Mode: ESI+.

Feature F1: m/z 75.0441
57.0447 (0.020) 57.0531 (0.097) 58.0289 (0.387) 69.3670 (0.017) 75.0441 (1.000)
Ion C3H7O2+, likely [M+H]+ of C3H6O2; structure open. Retention time: 16.7 min.

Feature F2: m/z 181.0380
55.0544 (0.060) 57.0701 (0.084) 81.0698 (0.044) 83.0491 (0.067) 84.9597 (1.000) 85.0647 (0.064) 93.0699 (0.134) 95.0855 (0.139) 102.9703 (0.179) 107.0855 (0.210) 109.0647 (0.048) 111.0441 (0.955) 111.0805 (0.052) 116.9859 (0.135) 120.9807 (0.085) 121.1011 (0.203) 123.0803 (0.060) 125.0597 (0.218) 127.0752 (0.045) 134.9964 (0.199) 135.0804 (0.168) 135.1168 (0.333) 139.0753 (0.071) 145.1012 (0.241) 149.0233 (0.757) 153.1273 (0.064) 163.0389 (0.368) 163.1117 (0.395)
Probably not a sample metabolite as such: calcium adduct ion, CaC4H13O5+. A better scan would help confirm this. (p = 0.86). Retention time: 16.8 min.

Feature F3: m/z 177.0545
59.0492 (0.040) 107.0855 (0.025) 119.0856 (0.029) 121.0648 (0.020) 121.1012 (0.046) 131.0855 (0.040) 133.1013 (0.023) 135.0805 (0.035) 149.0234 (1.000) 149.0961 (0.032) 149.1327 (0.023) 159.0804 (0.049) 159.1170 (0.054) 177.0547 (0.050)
Tentatively Monoethyl phthalate, CCOC(=O)c1ccccc1C(=O)O (C10H10O4, [M+H-H2O]+). (p = 0.64). Retention time: 16.6 min.
Peak assignments: 149.0234 C8H5O3+ loss of C2H4; 177.0547 C10H9O3+ precursor
Ranked candidates for C10H10O4 [M+H-H2O]+: Monoethyl phthalate, CCOC(=O)c1ccccc1C(=O)O (64%); not listed (36%)

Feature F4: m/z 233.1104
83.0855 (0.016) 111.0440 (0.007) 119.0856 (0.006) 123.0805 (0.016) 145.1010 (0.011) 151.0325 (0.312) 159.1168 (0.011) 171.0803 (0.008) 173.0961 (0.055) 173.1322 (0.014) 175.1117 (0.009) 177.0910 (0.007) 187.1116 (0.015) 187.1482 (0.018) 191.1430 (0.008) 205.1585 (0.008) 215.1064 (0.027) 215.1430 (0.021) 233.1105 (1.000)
Tentatively N-Cyclohexyl-1,3-benzothiazol-2-amine, c1ccc2sc(NC3CCCCC3)nc2c1 or a related isomer (C13H16N2S, [M+H]+). A better scan would help confirm this. (p = 0.51). Retention time: 16.6 min.
Peak assignments: 83.0855 C6H11+; 151.0325 C7H7N2S+ loss of C6H10; 173.1322 C13H17+ loss of N2S; 233.1105 C13H17N2S+ precursor

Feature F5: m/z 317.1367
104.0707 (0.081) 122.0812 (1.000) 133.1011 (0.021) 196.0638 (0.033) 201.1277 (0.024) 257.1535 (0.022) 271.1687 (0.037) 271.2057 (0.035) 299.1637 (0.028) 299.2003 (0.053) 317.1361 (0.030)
Small ions: 122.0812 C4H12NO3+, 104.0707 C4H10NO2+. Tentative formulas, best first: C12H22N4O4P+ (77% of fragment height). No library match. Retention time: 16.8 min.

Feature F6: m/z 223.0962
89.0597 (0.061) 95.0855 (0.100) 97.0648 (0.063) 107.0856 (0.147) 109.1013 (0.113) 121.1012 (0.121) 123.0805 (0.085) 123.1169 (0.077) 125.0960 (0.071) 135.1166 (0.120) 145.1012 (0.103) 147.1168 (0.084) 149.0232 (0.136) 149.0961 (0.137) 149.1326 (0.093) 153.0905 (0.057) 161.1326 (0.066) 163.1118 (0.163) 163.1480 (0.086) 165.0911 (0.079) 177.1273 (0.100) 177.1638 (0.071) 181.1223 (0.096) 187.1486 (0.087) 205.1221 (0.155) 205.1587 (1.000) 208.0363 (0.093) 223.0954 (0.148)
Composition C12H15O4+; not identified further. A better scan would help confirm this. Retention time: 16.6 min.

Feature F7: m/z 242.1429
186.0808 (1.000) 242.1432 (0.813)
[M+H]+ of C10H19N5S, probably Terbutryn, CCNc1nc(NC(C)(C)C)nc(SC)n1. Likely class: Triazines. (p = 0.83). Retention time: 16.7 min.
Peak assignments: 186.0808 C6H12N5S+ loss of C4H8; 242.1432 C10H20N5S+ precursor
Ranked candidates for C10H19N5S [M+H]+: Terbutryn, CCNc1nc(NC(C)(C)C)nc(SC)n1 (83%); Prometryn, CSc1nc(NC(C)C)nc(NC(C)C)n1 (4%); not listed (13%)

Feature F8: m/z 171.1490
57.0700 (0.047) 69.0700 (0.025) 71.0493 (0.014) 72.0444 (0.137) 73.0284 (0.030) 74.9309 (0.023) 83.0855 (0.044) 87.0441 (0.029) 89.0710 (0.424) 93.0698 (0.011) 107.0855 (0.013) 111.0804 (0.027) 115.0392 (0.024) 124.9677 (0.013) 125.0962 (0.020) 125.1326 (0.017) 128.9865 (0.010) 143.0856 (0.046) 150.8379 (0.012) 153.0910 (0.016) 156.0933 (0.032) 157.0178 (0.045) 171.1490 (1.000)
Tentatively 3-Cyclohexyl-1,1-dimethylurea, CN(C)C(=O)NC1CCCCC1 or a related isomer (C9H18N2O, [M+H]+). (p = 0.58). Retention time: 16.7 min.
Peak assignments: 57.0700 C4H9+; 69.0700 C5H9+; 72.0444 C3H6NO+ loss of C6H13N; 83.0855 C6H11+ loss of C3H8N2O; 89.0710 C3H9N2O+ loss of C6H10; 111.0804 C7H11O+ loss of C2H8N2; 125.0962 C8H13O+ loss of CH6N2; 171.1490 C9H19N2O+ precursor
Ranked candidates for C9H18N2O [M+H]+: 3-Cyclohexyl-1,1-dimethylurea, CN(C)C(=O)NC1CCCCC1 (37%); not listed (63%)

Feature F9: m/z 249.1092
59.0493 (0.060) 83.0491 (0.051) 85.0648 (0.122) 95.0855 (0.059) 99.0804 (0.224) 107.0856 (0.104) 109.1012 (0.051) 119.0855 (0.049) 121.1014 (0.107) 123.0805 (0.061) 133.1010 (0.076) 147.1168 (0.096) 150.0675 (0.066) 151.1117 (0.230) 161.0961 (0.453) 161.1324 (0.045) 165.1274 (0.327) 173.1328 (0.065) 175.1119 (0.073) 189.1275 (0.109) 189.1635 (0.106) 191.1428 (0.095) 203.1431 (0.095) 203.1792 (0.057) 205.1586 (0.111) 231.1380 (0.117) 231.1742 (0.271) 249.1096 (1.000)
Best ion formula, uncertain: C12H18NaO4+. Another ion of the same compound would help confirm this. (p = 0.77). Retention time: 16.8 min.
Peak assignments: 59.0493 C3H7O+; 83.0491 C5H7O+; 85.0648 C5H9O+; 95.0855 C7H11+; 99.0804 C6H11O+; 107.0856 C8H11+; 109.1012 C8H13+; 119.0855 C9H11+; 121.1014 C9H13+; 123.0805 C8H11O+; 133.1010 C10H13+; 147.1168 C11H15+; 150.0675 C9H10O2+•; 151.1117 C10H15O+ loss of C2H3NaO3; 161.0961 C11H13O+ loss of CH5NaO3; 165.1274 C11H17O+ loss of CHNaO3; 175.1119 C12H15O+ loss of H3NaO3; 249.1096 C12H18NaO4+ precursor

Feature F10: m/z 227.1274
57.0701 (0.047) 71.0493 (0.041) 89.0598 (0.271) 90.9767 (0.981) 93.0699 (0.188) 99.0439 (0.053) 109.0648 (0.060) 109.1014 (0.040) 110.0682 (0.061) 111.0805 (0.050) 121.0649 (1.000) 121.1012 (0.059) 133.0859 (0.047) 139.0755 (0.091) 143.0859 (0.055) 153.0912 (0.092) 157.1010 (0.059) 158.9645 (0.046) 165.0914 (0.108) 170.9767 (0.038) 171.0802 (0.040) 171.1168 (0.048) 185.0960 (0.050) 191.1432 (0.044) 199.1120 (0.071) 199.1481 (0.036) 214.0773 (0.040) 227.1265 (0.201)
Tentatively 2-[2-(2-phenoxyethoxy)ethoxy]ethanol, OCCOCCOCCOc1ccccc1 (C12H18O4, [M+H]+). (p = 0.62). Retention time: 16.7 min.
Peak assignments: 57.0701 C4H9+; 71.0493 C4H7O+; 89.0598 C4H9O2+; 93.0699 C7H9+; 99.0439 C5H7O2+; 109.0648 C7H9O+; 111.0805 C7H11O+; 121.0649 C8H9O+; 121.1012 C9H13+; 133.0859 C6H13O3+ loss of C6H6O; 139.0755 C8H11O2+ loss of C4H8O2; 143.0859 C11H11+ loss of CH8O4; 153.0912 C9H13O2+ loss of C3H6O2; 165.0914 C10H13O2+ loss of C2H6O2; 227.1265 C12H19O4+ precursor
Ranked candidates for C12H18O4 [M+H]+: 2-[2-(2-phenoxyethoxy)ethoxy]ethanol, OCCOCCOCCOc1ccccc1 (62%); not listed (38%)

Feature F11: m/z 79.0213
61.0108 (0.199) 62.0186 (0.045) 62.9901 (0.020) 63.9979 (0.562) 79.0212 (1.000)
[M+H]+ of C2H6OS: Dimethyl sulfoxide, C[S+](C)[O-]. (p = 0.90). Retention time: 16.8 min.
Peak assignments: 61.0108 C2H5S+ loss of H2O; 79.0212 C2H7OS+ precursor
Ranked candidates for C2H6OS [M+H]+: Dimethyl sulfoxide, C[S+](C)[O-] (90%); not listed (10%)

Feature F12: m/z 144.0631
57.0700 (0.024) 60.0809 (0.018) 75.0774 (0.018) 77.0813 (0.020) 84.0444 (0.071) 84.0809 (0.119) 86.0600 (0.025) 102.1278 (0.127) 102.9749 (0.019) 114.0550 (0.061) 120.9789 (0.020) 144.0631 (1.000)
Small ions: 60.0809 C3H10N+. Formula: undetermined. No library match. Retention time: 16.8 min.

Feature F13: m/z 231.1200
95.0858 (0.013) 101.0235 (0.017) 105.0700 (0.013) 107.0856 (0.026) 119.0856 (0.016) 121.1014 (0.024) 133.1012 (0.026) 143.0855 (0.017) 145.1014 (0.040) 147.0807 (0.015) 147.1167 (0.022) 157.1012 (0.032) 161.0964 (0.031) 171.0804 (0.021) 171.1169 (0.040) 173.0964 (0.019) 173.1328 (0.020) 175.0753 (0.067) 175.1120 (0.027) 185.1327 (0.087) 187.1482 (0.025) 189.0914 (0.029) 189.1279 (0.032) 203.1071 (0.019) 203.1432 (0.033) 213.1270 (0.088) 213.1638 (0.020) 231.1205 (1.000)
Small ions: 173.1328 C13H17+, 171.1169 C13H15+, 157.1012 C12H13+, 147.1167 C11H15+, 145.1014 C11H13+, 143.0855 C11H11+, 133.1012 C10H13+, 121.1014 C9H13+, 119.0856 C9H11+, 107.0856 C8H11+, 105.0700 C8H9+, 95.0858 C7H11+. Formula: undetermined. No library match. Retention time: 16.7 min.

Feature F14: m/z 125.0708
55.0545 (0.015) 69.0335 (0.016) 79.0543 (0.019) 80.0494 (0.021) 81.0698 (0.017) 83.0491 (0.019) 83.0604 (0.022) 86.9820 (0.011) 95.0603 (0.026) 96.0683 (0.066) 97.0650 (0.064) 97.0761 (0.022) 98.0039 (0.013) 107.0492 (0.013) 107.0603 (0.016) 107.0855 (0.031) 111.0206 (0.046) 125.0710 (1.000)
Ion C6H9N2O+, likely [M+H]+ of C6H8N2O; structure open. (p = 0.84). Retention time: 16.7 min.
Peak assignments: 55.0545 C4H7+ loss of C2H2N2O; 69.0335 C4H5O+ loss of C2H4N2; 80.0494 C5H6N+ loss of CH3NO; 83.0491 C5H7O+ loss of CH2N2; 83.0604 C4H7N2+ loss of C2H2O; 95.0603 C5H7N2+ loss of CH2O; 97.0761 C5H9N2+ loss of CO; 107.0603 C6H7N2+ loss of H2O; 125.0710 C6H9N2O+ precursor
Ranked candidates for C6H8N2O [M+H]+: Cn1cnc(CC=O)c1 (23%); 2-(3-methylimidazol-4-yl)acetaldehyde, Cn1cncc1CC=O (7%); not listed (70%)

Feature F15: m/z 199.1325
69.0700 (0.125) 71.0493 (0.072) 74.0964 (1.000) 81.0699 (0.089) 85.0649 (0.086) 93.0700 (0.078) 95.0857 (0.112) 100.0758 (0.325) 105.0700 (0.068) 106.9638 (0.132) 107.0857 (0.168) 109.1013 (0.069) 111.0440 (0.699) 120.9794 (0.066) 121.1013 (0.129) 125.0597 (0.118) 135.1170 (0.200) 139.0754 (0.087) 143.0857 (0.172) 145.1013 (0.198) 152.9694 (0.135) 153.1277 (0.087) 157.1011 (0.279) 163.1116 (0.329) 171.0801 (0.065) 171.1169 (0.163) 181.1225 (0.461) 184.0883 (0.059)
Ion C11H19O3+, likely [M+H]+ of C11H18O3; structure open. (p = 0.91). Retention time: 16.8 min.
Peak assignments: 69.0700 C5H9+; 71.0493 C4H7O+; 81.0699 C6H9+; 85.0649 C5H9O+; 93.0700 C7H9+; 95.0857 C7H11+; 105.0700 C8H9+ loss of C3H10O3; 107.0857 C8H11+ loss of C3H8O3; 109.1013 C8H13+ loss of C3H6O3; 111.0440 C6H7O2+ loss of C5H12O; 121.1013 C9H13+ loss of C2H6O3; 125.0597 C7H9O2+ loss of C4H10O; 135.1170 C10H15+ loss of CH2O2 + H2O; 139.0754 C8H11O2+ loss of C3H8O; 145.1013 C11H13+ loss of 3 H2O; 153.1277 C10H17O+ loss of CH2O2; 163.1116 C11H15O+ loss of 2 H2O; 181.1225 C11H17O2+ loss of H2O

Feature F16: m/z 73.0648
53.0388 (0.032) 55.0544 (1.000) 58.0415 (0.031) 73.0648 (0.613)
Ion C4H9O+, likely [M+H]+ of C4H8O; structure open. Likely class: Organooxygen compounds. (p = 0.95). Retention time: 16.7 min.
Peak assignments: 55.0544 C4H7+ loss of H2O; 73.0648 C4H9O+ precursor
Ranked candidates for C4H8O [M+H]+: Butanone, CCC(C)=O (47%); 2-methylpropanal, CC(C)C=O (11%); not listed (42%)

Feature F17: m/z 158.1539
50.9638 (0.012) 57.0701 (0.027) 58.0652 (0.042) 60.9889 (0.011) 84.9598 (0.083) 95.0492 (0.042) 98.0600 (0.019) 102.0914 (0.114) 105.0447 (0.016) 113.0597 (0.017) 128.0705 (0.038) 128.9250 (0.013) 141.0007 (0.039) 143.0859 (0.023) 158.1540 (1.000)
Composition C9H20NO+; not identified further. A better scan would help confirm this. Retention time: 16.6 min.

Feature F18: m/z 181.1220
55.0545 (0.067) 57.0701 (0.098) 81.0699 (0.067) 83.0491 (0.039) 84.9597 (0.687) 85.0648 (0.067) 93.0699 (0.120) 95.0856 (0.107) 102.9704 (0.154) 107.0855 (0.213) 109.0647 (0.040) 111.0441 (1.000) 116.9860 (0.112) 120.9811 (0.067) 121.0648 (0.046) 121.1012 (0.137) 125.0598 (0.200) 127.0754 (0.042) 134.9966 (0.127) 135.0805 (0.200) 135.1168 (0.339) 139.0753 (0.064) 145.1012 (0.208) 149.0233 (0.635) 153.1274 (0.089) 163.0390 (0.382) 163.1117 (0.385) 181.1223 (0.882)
Ion C11H17O2+, likely [M+H]+ of C11H16O2; structure open. (p = 0.74). Retention time: 16.7 min.
Peak assignments: 55.0545 C4H7+; 57.0701 C4H9+; 81.0699 C6H9+; 85.0648 C5H9O+ loss of C6H8O; 93.0699 C7H9+ loss of C4H8O2; 95.0856 C7H11+ loss of C4H6O2; 107.0855 C8H11+ loss of C3H6O2; 109.0647 C7H9O+ loss of C4H8O; 111.0441 C6H7O2+ loss of C5H10; 121.0648 C8H9O+ loss of C3H8O; 121.1012 C9H13+ loss of C2H4O2; 125.0598 C7H9O2+ loss of C4H8; 127.0754 C7H11O2+ loss of C4H6; 135.0805 C9H11O+ loss of C2H6O; 135.1168 C10H15+ loss of CH2O2; 139.0753 C8H11O2+ loss of C3H6; 145.1012 C11H13+ loss of 2 H2O; 153.1274 C10H17O+ loss of CO; 163.1117 C11H15O+ loss of H2O; 181.1223 C11H17O2+ precursor
Ranked candidates for C11H16O2 [M+H]+: Dihydroactinidiolide, CC1(C)CCCC2(C)OC(=O)C=C12 (23%); not listed (77%)

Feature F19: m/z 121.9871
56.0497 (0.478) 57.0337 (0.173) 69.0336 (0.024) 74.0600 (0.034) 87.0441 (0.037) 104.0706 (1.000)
Formula: undetermined. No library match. Retention time: 16.7 min.

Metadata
Instrument: Q Exactive HF
Run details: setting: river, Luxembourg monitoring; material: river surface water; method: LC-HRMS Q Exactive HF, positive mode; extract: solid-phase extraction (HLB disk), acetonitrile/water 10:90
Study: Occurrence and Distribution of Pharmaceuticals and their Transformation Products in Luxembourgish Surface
